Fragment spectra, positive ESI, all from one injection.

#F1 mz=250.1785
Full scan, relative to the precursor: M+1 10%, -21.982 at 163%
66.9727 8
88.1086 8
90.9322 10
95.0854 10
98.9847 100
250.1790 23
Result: The ion is C13H25NNaO2+. This ion alone may not settle the call. It comes off at 5.7 min. CE 30.

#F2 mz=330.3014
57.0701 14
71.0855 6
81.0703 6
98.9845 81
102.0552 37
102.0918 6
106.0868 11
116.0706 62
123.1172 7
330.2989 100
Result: Small ions: 123.1172 C9H15+, 116.0706 C5H10NO2+, 106.0868 C4H12NO2+, 102.0918 C5H12NO+, 102.0552 C4H8NO2+, 81.0703 C6H9+, 71.0855 C5H11+, 57.0701 C4H9+. The spectrum may be mixed. It comes off at 5.7 min. CE 30.

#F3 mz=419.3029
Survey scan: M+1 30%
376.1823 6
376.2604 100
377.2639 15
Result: Tentative composition C23H39N4O3+. A better scan would help confirm this. (p = 0.81). It comes off at 5.8 min. CE 30.
Peak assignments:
m/z 376.2604 C21H34N3O3+ (C2H5N lost)

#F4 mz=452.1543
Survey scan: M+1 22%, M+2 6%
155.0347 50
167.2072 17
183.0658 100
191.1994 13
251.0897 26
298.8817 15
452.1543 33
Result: Candidate ion formulas, none certain: C25H26NO5S+ (66% of fragment height). The first would be C25H25NO5S as [M+H]+. Under C25H26NO5S+: main product ions: 251.0897 C17H15S+, 183.0658 C9H11O4+, 155.0347 C7H7O4+. It comes off at 5.8 min. CE 30.

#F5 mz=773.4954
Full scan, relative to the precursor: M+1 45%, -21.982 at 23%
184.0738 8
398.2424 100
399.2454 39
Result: Tentative composition C42H66N6NaO6+. (p = 0.53). It comes off at 5.8 min. CE 30.
Peak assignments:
m/z 184.0738 C10H11NNaO+
m/z 398.2424 C21H33N3NaO3+

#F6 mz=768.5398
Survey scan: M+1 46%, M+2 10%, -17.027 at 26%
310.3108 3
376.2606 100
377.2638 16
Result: [2M+NH4]+ of C21H33N3O3, probably CC(C)(C)C(=O)Nc1cc(NC(=O)C(C)(C)C)cc(NC(=O)C(C)(C)C)c1. This ion alone may not settle the call. (p = 0.72). It comes off at 5.8 min. CE 30.
Peak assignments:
m/z 376.2606 C21H34N3O3+

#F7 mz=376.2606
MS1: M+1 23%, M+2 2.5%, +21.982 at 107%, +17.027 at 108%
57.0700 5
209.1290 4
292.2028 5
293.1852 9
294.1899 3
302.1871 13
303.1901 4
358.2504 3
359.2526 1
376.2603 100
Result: [M+H]+ of C21H33N3O3, probably CC(C)(C)C(=O)Nc1cc(NC(=O)C(C)(C)C)cc(NC(=O)C(C)(C)C)c1. Class: Benzene and substituted derivatives. (p = 0.76). It comes off at 5.8 min. CE 30.
Chance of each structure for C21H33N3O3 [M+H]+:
CC(C)(C)C(=O)Nc1cc(NC(=O)C(C)(C)C)cc(NC(=O)C(C)(C)C)c1: 0.76
none of these: 0.24
Peak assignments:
m/z 57.0700 C4H9+
m/z 209.1290 C11H17N2O2+
m/z 292.2028 C16H26N3O2+ (C5H8O lost)
m/z 302.1871 C17H24N3O2+ (C4H10O lost)
m/z 358.2504 C21H32N3O2+ (H2O lost)
m/z 376.2603 C21H34N3O3+ (precursor)

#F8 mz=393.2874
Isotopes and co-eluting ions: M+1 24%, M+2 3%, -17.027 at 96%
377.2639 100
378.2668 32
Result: The ion is C21H37N4O3+. This ion alone may not settle the call. It comes off at 5.8 min. CE 30.

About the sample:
Sample origin: Chryseobacterium timonianum
Instrument: Thermo Orbitrap Exploris 120
Group: psychrophile
Material: sterilized milk culture
Method: positive ion mode
Treatment: psychrophilic isolate inoculated, 6.5 C for 10 days
Strain: isolate C5
Run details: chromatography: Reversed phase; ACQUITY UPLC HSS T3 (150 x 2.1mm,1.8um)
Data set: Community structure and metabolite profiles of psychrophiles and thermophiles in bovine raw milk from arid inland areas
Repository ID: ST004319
